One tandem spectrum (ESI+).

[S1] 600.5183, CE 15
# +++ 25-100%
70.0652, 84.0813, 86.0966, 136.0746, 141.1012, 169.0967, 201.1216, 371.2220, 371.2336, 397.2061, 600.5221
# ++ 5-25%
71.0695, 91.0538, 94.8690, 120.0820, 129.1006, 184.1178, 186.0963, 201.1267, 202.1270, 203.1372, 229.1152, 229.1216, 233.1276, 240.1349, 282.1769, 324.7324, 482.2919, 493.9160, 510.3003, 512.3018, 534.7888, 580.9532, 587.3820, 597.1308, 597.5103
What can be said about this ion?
Unassigned. The spectrum may be mixed. Retention time: 3.0 min.

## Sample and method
Mass spectrometer: Waters SYNAPT G2-S
